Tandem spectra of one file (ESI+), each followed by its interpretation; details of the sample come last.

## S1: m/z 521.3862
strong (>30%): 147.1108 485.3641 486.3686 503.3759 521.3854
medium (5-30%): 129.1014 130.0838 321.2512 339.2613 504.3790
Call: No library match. No formula scored well. Mass differences fit H2O to 503.3759, 2 H2O to 485.3641. It comes off at 4.7 min.

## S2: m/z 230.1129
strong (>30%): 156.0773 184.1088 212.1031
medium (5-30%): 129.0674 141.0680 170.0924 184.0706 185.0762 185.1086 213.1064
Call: Tentative composition C9H16N3O4+. Estimated probability 0.87. It comes off at 4.8 min.
Peak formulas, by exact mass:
- 212.1031 C9H14N3O3+ (H2O lost)
- 184.1088 C8H14N3O2+ (CH2O2 lost)
- 184.0706 C7H10N3O3+ (C2H6O lost)
- 170.0924 C7H12N3O2+ (C2H4O2 lost)
- 156.0773 C6H10N3O2+ (C3H6O2 lost)

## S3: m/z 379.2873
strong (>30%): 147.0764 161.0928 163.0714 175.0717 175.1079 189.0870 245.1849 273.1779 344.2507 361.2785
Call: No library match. No formula scored well. Mass differences fit H2O to 361.2785, H2O + NH3 to 344.2507. It comes off at 4.8 min.

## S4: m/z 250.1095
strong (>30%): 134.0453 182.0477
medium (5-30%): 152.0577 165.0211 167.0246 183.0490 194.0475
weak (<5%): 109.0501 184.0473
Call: Tentative composition C11H16N5S+. This scan alone may not settle the call. It comes off at 4.4 min.

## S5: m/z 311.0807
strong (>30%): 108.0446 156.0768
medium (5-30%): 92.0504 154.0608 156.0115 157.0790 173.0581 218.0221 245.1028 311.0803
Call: [M+H]+ of C12H14N4O4S, probably Sulfadimethoxine, COc1cc(NS(=O)(=O)c2ccc(N)cc2)nc(OC)n1. Class: Benzene and substituted derivatives. Estimated probability 0.78. It comes off at 3.8 min.
Peak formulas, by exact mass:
- 311.0803 precursor
- 245.1028 C12H13N4O2+ (H2O2S lost)
- 218.0221 C6H8N3O4S+ from *S(=O)(=O)Nc1cc(OC)nc(OC)n1
- 173.0581 C9H7N3O+•
- 156.0768 C6H10N3O2+ from *Nc1cc(OC)nc(OC)n1
- 156.0115 C6H6NO2S+ from *S(=O)(=O)c1ccc(N)cc1
- 154.0608 C6H8N3O2+ from *Nc1cc(OC)nc(OC)n1
- 108.0446 C6H6NO+
- 92.0504 C6H6N+ from *c1ccc(N)cc1
Candidates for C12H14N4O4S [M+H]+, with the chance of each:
- Sulfadimethoxine, COc1cc(NS(=O)(=O)c2ccc(N)cc2)nc(OC)n1: 78%
- sulphamoprine, COc1cc(OC)nc(NS(=O)(=O)c2ccc(N)cc2)n1: 9%
- Sulfadoxine, COc1ncnc(NS(=O)(=O)c2ccc(N)cc2)c1OC: 5%
- none of these: 8%

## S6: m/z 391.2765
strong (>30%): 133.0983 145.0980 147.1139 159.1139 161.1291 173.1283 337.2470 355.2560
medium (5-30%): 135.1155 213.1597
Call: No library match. No formula scored well. Mass differences fit 2 H2O to 355.2560, 3 H2O to 337.2470. It comes off at 4.8 min.

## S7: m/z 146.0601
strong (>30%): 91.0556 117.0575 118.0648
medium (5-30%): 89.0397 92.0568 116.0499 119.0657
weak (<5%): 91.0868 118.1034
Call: The ion is C9H8NO+. Class: Indoles and derivatives. This scan alone may not settle the call. Estimated probability 0.97. It comes off at 3.1 min.
Peak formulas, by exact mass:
- 118.0648 C8H8N+ (CO lost)
- 117.0575 C8H7N+•
- 116.0499 C8H6N+ (CH2O lost)
- 89.0397 C7H5+ (C2H3NO lost)

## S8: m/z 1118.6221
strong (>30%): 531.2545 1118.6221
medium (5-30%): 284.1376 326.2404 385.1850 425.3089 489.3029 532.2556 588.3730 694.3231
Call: Tentative composition C56H84N11O13+. Some main peaks are unassigned, so the spectrum may be mixed. It comes off at 4.1 min.

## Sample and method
Organism or sample type: Mus musculus
Acquired on: impact
Study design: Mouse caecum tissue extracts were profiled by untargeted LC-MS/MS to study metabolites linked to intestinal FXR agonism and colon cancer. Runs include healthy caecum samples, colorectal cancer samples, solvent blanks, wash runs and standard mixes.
Sample: method: C18 RP-UHPLC, Bruker Maxis Impact, positive ESI; health: healthy; extract: methanol-water (1:1); material: caecum tissue
Data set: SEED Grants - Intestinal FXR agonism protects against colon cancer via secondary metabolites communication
